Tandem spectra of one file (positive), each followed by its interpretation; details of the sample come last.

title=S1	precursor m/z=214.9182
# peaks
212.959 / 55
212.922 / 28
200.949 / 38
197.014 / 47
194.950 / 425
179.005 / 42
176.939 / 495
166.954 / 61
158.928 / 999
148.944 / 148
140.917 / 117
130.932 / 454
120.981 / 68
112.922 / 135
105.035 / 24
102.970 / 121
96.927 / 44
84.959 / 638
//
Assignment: Likely inorganic or metal-containing ion. Elutes at 737 s.

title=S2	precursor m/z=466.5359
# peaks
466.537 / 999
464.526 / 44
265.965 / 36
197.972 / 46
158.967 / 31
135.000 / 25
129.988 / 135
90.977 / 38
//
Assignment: Likely inorganic or metal-containing ion. Elutes at 671 s.

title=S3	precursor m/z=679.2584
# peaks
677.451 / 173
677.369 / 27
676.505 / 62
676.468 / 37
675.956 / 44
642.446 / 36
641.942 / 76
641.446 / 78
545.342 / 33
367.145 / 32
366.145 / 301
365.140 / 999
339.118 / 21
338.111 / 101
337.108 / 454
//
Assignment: Formula candidates: C33H43O15+, score 0.30. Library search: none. Elutes at 516 s.

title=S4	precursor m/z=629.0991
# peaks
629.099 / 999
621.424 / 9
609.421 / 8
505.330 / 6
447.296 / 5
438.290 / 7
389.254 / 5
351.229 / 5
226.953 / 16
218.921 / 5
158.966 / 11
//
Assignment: Likely inorganic or metal-containing ion. This scan alone may not settle the call. Elutes at 639 s.

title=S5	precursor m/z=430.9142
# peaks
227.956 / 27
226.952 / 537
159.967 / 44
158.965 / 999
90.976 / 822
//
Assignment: Likely inorganic or metal-containing ion. Elutes at 731 s.

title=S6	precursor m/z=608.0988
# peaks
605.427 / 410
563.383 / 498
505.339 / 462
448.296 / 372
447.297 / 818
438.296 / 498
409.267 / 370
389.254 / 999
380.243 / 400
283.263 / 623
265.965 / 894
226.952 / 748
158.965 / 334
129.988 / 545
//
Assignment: Likely inorganic or metal-containing ion. This scan alone may not settle the call. Elutes at 631 s.

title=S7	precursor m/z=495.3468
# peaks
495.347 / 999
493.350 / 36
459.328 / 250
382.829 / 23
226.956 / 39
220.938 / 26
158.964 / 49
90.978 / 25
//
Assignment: Tentative composition C32H47O4+. Elutes at 531 s.
Chance of each structure for C32H46O4 [M+H]+: Atocalcitol, C=C1C(=CC=C2CCCC3(C)C2CCC3C(C)COCc2cccc(C(C)(C)O)c2)CC(O)CC1O 0.15; not listed 0.85
Peaks: m/z 495.347 precursor; m/z 459.328 C32H43O2+

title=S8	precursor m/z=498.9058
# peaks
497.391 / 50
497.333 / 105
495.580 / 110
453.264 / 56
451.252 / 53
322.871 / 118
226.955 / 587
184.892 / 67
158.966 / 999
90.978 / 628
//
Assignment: Likely salt cluster ion: C7H3O10F6Na6+. Elutes at 586 s.

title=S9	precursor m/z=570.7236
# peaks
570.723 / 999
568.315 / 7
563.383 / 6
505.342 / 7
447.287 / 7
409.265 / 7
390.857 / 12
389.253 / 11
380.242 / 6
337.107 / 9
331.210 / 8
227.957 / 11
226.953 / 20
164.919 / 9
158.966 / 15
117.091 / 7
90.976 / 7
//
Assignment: Likely inorganic or metal-containing ion. This scan alone may not settle the call. Elutes at 600 s.

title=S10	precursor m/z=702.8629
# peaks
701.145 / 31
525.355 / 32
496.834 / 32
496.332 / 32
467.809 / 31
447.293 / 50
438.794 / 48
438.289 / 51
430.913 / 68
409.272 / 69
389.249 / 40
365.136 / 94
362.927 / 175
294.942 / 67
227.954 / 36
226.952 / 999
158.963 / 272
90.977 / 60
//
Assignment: Likely salt cluster ion: C7H14O21P2Na9+. This scan alone may not settle the call. Elutes at 723 s.

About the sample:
Species: Homo sapiens
Instrument: impact
Method: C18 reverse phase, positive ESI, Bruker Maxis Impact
Material: feces
Extract: methanol-water (1:1)
Clinical group: type 1 diabetes
Data set: SEED Grants - - Fecal
Keywords: GNPS, SEED Grants, Metabolomics, Fecal
